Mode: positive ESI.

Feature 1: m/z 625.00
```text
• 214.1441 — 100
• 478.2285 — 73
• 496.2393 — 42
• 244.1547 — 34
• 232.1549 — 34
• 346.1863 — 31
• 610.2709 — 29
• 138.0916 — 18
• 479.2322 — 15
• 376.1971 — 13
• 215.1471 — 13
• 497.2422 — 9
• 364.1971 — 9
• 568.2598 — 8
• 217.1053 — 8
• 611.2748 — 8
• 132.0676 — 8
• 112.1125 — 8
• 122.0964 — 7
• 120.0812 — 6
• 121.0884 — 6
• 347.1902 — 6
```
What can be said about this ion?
Reads as inorganic or metal-containing ion. A better scan would help confirm this. Retention time: 2.3 min.

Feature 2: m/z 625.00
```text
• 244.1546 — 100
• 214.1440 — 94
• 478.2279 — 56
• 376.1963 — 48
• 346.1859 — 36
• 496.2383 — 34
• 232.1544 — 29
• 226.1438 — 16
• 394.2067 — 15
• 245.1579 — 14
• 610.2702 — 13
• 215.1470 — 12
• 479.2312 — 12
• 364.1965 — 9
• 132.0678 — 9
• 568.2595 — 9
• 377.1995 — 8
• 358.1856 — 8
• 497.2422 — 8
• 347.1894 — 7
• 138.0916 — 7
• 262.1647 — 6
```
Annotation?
Reads as inorganic or metal-containing ion. A better scan would help confirm this. Retention time: 2.3 min.

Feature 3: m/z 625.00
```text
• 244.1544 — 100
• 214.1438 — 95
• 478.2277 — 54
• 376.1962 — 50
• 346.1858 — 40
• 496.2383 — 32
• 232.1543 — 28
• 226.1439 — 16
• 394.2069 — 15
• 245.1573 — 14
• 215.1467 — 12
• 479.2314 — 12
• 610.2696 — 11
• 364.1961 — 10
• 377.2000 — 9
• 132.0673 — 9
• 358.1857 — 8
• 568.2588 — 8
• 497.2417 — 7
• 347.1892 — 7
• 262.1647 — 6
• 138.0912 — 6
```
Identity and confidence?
Reads as inorganic or metal-containing ion. A better scan would help confirm this. Retention time: 2.3 min.

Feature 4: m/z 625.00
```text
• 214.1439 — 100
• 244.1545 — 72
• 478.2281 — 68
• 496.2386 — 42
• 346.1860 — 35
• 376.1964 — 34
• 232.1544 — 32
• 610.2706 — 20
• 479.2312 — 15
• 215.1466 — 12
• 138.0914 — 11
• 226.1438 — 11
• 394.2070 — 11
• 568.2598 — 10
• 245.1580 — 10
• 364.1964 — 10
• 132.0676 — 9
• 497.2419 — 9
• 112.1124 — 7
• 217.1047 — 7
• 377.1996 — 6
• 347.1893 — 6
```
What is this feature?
Reads as inorganic or metal-containing ion. A better scan would help confirm this. Retention time: 2.3 min.

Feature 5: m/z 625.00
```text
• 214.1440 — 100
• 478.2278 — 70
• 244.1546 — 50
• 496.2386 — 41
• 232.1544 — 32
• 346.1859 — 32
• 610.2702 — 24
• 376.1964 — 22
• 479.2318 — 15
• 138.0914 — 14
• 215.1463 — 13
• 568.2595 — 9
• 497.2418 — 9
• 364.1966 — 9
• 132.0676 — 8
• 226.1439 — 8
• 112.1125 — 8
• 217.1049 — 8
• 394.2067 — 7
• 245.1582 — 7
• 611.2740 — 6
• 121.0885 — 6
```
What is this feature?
Reads as inorganic or metal-containing ion. A better scan would help confirm this. Retention time: 2.3 min.

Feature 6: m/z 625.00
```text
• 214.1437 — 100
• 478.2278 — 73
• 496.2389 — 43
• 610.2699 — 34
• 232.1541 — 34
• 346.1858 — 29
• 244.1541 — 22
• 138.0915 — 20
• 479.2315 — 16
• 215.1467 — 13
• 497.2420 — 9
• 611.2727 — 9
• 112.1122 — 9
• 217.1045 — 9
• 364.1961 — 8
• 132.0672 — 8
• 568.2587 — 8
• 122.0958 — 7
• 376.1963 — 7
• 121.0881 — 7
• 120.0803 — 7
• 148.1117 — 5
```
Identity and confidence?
Reads as inorganic or metal-containing ion. A better scan would help confirm this. Retention time: 2.3 min.

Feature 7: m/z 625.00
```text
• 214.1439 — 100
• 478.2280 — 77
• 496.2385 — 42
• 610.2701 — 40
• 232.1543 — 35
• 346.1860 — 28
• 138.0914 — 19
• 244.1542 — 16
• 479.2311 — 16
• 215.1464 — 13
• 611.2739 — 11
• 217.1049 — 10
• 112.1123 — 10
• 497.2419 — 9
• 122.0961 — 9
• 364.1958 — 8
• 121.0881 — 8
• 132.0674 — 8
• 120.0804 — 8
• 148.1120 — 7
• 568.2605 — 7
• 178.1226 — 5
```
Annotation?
Reads as inorganic or metal-containing ion. A better scan would help confirm this. Retention time: 2.3 min.

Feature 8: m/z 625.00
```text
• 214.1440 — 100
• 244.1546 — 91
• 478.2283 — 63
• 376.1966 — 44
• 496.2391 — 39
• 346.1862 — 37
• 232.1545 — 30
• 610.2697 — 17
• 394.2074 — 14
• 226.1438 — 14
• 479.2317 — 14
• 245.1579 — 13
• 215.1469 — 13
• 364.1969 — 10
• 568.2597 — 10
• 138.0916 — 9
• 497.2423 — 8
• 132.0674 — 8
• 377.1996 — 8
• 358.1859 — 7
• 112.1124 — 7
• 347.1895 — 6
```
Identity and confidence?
Reads as inorganic or metal-containing ion. A better scan would help confirm this. Retention time: 2.3 min.

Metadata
Source given for the study: cover crops
Material: root exudate
Setting: hydroponic
Method: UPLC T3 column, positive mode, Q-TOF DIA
Study: CoverCrop RootExudates LCMS/MS DIA
Repository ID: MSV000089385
